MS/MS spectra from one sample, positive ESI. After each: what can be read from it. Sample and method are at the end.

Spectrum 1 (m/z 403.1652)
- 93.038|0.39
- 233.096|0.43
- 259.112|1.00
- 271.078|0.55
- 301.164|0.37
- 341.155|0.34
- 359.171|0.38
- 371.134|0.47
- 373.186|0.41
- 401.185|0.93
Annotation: Unassigned. RT = 88 s

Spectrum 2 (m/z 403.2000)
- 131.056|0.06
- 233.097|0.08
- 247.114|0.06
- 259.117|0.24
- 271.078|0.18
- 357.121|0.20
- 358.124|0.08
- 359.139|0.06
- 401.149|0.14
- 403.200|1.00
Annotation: Not annotated. RT = 91 s

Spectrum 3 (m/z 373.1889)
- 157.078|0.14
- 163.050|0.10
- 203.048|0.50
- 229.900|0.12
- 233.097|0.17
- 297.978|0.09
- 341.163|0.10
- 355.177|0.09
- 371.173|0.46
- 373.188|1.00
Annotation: Precursor loses H2O to 355.177, CH4O to 341.163. RT = 92 s

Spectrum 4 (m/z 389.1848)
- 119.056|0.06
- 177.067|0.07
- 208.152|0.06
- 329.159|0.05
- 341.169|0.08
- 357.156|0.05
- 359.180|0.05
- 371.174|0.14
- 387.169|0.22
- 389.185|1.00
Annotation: Best ion formula, uncertain: C19H26ClN6O+. This scan alone may not settle the call. RT = 94 s

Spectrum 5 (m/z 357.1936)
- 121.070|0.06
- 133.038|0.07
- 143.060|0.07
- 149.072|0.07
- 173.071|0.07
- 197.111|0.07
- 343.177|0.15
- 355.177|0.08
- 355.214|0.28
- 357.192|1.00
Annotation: Small ions: 143.060 C9H7N2+. RT = 95 s

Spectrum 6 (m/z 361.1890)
- 105.036|0.03
- 109.071|0.03
- 131.058|0.03
- 133.075|0.04
- 145.076|0.03 = C9H9N2+
- 343.177|0.40 = C21H24N2NaO+ (H2O lost)
- 344.183|0.07
- 359.172|0.04
- 359.211|0.03
- 361.189|1.00 = C21H26N2NaO2+ (precursor)
Annotation: Best ion formula, uncertain: C21H26N2NaO2+. Estimated probability 0.51. RT = 98 s

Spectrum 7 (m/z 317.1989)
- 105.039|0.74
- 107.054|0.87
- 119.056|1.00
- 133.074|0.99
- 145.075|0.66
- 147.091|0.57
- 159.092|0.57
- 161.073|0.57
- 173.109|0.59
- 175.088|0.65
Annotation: Small ions: 145.075 C9H9N2+. RT = 100 s

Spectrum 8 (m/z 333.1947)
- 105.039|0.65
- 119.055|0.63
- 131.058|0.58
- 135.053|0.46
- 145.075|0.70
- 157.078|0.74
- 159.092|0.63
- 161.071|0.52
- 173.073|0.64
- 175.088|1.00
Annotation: Unassigned. RT = 104 s

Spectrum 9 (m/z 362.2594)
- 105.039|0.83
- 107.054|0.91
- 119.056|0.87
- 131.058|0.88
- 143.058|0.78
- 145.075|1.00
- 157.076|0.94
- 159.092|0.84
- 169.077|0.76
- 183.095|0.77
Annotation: Small ions: 157.076 C10H9N2+, 145.075 C9H9N2+. RT = 106 s

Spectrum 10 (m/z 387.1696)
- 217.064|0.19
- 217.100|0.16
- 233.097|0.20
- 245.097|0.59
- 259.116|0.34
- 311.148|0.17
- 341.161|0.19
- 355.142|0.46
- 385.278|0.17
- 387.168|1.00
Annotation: Precursor loses CH4O to 355.142. RT = 115 s

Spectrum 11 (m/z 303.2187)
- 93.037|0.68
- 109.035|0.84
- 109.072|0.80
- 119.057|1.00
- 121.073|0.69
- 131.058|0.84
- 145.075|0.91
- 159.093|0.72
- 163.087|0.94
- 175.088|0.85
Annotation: Unknown. RT = 115 s

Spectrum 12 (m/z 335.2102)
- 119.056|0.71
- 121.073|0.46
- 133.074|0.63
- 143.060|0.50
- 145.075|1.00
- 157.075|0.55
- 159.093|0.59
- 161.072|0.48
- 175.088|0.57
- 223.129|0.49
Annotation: Small ions: 143.060 C9H7N2+. RT = 121 s

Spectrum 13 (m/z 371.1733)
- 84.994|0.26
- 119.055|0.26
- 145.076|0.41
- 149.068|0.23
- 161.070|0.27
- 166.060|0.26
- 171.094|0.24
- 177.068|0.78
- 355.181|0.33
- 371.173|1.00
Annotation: Small ions: 145.076 C9H9N2+. RT = 124 s

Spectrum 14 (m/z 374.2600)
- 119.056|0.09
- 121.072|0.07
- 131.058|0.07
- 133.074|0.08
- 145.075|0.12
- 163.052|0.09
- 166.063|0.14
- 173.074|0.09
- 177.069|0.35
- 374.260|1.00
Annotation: No annotation. RT = 124 s

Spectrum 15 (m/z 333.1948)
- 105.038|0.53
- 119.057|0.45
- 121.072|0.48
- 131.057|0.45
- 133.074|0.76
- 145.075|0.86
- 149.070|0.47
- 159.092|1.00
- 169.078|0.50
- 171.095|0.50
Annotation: No confident match or formula. RT = 125 s

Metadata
Sample origin: Sarcophyton glaucum
Acquired on: maXis
This injection: material: soft coral tissue, dried; extract: dichloromethane-methanol (1:1); genotype: clade D; method: C18 reverse phase, ESI positive, maXis; latitude and longitude as deposited: 7.27 N, 134.53 E
Study: Sarcophyton coral samples from Palau
